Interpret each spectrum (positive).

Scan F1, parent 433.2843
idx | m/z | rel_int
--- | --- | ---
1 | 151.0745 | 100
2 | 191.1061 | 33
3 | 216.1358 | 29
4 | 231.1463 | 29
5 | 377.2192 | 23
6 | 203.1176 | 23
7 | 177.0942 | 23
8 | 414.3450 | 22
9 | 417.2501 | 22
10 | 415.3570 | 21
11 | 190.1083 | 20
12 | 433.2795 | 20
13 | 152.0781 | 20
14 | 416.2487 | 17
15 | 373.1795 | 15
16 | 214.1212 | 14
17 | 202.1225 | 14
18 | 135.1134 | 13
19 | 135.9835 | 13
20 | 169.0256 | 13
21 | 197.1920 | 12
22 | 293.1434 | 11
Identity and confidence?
Ion formula probably C28H37N2O2+. This scan alone may not settle the call. Eluted at 12.9 min.

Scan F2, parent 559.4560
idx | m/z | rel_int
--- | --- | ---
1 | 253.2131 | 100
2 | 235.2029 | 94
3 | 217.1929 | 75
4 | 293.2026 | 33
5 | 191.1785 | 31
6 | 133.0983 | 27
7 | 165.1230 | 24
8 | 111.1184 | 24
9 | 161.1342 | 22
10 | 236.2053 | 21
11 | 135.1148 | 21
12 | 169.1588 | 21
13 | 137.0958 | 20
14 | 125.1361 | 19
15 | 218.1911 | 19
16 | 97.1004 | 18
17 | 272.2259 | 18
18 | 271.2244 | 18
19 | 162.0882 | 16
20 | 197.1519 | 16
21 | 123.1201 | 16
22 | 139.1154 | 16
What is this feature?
Fragments with one fitting formula: 165.1230 C6H17N2O3+, 97.1004 C7H13+. Eluted at 9.7 min.

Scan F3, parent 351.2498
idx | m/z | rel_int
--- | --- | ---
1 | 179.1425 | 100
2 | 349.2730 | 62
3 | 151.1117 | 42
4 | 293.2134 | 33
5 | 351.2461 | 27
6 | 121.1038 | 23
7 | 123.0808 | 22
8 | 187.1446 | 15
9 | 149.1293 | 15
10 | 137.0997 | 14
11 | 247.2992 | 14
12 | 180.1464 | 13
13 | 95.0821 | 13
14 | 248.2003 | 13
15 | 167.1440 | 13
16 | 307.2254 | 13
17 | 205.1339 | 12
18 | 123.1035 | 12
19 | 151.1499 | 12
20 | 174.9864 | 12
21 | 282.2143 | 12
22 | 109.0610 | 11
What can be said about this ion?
Fragments with one fitting formula: 167.1440 C11H19O+, 123.0808 C8H11O+. Eluted at 10.6 min.

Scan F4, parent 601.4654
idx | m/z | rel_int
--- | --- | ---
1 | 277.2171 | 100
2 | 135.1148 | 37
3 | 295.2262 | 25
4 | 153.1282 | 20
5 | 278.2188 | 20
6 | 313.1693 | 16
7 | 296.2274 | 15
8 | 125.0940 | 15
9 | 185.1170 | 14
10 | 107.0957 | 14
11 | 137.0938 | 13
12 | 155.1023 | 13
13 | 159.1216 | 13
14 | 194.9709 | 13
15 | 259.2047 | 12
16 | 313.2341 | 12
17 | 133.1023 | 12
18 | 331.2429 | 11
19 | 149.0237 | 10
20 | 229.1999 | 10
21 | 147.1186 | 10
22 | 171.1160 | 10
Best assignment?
Fragments with one fitting formula: 171.1160 C13H15+, 153.1282 C10H17O+. Eluted at 9.0 min.

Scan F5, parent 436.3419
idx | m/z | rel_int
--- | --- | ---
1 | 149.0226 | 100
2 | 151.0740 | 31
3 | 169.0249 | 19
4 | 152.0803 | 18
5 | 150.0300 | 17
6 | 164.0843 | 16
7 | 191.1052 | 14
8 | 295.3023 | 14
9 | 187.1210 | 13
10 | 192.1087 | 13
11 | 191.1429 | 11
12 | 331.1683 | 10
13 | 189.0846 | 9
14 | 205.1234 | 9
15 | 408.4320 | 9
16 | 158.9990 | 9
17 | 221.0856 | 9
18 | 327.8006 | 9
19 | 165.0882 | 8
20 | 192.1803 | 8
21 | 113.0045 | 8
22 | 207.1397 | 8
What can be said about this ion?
Ion formula probably C26H46NO4+. Eluted at 13.5 min.

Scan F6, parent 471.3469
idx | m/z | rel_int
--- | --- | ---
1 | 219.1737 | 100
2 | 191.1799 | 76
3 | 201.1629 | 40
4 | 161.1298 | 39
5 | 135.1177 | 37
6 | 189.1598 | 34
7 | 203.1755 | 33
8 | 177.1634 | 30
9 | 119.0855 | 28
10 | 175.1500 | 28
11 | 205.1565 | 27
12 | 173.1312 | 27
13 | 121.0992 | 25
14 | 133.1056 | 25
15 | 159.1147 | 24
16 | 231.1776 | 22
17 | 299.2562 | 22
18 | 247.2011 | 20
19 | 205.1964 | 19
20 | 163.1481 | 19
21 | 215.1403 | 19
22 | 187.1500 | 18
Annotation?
C30H47O4+; most likely C30H46O4 as [M+H]+. No structure assigned. Eluted at 8.8 min.

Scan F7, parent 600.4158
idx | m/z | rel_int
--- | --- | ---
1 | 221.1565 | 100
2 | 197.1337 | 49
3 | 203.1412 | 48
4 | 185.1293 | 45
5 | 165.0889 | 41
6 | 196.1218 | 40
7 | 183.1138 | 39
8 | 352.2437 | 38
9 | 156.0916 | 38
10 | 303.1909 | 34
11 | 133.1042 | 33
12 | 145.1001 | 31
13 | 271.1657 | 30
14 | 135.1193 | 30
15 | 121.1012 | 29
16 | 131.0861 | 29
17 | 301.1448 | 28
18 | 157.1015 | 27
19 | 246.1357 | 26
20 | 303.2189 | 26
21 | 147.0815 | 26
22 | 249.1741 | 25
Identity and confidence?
Fragments with one fitting formula: 157.1015 C12H13+, 131.0861 C10H11+, 121.1012 C9H13+. Eluted at 11.6 min.

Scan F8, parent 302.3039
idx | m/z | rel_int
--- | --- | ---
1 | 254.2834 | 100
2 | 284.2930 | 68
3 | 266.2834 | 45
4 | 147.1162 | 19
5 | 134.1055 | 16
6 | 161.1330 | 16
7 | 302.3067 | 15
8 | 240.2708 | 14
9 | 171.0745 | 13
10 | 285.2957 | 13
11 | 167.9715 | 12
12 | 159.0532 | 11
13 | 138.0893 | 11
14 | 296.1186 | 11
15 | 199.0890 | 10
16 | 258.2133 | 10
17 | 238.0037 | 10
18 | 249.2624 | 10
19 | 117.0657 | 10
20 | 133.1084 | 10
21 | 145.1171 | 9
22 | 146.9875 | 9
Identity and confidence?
Ion formula C18H40NO2+; adduct and structure open. Eluted at 8.6 min.

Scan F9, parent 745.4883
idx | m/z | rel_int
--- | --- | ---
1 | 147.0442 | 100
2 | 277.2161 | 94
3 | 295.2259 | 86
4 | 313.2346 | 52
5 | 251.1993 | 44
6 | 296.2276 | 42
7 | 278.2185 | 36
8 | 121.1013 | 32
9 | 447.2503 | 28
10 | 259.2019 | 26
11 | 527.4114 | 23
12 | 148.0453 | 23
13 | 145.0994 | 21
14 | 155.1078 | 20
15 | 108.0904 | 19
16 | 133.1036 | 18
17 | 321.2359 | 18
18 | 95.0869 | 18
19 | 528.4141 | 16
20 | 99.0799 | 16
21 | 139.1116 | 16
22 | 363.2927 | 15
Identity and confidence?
Fragments with one fitting formula: 121.1013 C9H13+. Eluted at 11.0 min.

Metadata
Organism: Homo sapiens
Instrument: maXis
Study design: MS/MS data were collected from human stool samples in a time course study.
This injection: method: maXis instrument, MS/MS; material: stool
Data set: Human Stool Study from Human Stool
Accession: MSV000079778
